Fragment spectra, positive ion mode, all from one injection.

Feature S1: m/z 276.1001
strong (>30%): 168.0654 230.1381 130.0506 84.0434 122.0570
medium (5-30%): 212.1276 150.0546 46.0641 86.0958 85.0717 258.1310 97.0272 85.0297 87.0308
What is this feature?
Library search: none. Formula: undetermined. Low-mass fragments fit 86.0958 C5H12N+, 85.0297 C4H5O2+, 46.0641 C2H8N+. Commonly read as 86.0958 (leucine or isoleucine immonium), though other structures fit. Observed at 310 s.

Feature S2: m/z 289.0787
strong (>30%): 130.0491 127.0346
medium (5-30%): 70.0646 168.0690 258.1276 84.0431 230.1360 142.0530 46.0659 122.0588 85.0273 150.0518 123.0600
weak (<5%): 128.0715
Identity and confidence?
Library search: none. Formula candidates: C14H13N2O5+ 0.28. Low-mass fragments fit 70.0646 C4H8N+, 46.0659 C2H8N+. Commonly read as 70.0646 (proline immonium), though other structures fit. Observed at 311 s.

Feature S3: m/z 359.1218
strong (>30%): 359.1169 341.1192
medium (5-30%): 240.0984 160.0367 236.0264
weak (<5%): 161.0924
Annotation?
Ion formula probably C13H24N2NaO6S+. Another ion of the same compound would help confirm this. Observed at 311 s.

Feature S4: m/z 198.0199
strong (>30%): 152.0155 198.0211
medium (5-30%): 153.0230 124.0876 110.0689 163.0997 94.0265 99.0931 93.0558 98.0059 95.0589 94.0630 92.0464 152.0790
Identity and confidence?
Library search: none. Formula candidates: C8H8NO3S+ 0.94. If right, neutral C8H7NO3S, [M+H]+. Assuming C8H8NO3S+: assigned ions: 152.0155 C7H6NOS+, 98.0059 C4H4NS+, 94.0630 C6H8N+, 94.0265 C5H4NO+. Neutral losses: CH2O2 to 152.0155. Observed at 311 s.

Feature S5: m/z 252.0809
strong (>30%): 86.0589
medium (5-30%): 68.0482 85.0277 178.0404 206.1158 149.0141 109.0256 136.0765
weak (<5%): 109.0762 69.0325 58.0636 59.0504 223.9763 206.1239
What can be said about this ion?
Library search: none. Formula candidates: C10H13F3NO3+ 0.34. Low-mass fragments fit 86.0589 C4H8NO+. Observed at 311 s.

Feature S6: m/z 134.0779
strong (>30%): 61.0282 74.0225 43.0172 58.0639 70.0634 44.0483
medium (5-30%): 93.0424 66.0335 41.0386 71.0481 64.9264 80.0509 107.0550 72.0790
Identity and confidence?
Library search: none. Formula: undetermined. Neutral losses: CH2O2 + H2O to 70.0634. Low-mass fragments fit 74.0225 C2H4NO2+, 72.0790 C4H10N+, 70.0634 C4H8N+. Commonly read as 70.0634 (proline immonium), though other structures fit. Observed at 312 s.

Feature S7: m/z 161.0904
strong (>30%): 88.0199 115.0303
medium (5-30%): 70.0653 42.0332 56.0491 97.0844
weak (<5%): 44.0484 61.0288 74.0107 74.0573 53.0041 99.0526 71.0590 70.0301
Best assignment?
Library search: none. Formula: undetermined. Low-mass fragments fit 70.0653 C4H8N+, 56.0491 C3H6N+, 42.0332 C2H4N+. Observed at 312 s.

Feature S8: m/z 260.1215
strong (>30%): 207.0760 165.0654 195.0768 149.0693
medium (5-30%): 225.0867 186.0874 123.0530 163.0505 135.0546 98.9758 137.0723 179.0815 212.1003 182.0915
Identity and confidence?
Ion formula probably C10H18N3O5+. Another ion of the same compound would help confirm this. (p = 0.73). Observed at 312 s.
Annotated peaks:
  225.0867 C10H13N2O4+
  212.1003 C9H14N3O3+
  207.0760 C10H11N2O3+
  195.0768 C9H11N2O3+
  182.0915 C8H12N3O2+
  179.0815 C9H11N2O2+
  165.0654 C8H9N2O2+
  163.0505 C8H7N2O2+
  149.0693 C8H9N2O+
  135.0546 C7H7N2O+
  123.0530 C6H7N2O+

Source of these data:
Study design: Metabolites in vinegar were profiled by UPLC-QTOF-MS.
Preparation in this study: UPLC-QTOF-MS of vinegar, positive mode.
Sample metadata: run type: pooled QC; method: positive mode UPLC-QTOF
Study: Analysis of metabolites in vinegar using UPLC-Qtof-MS
Tags: vinegar
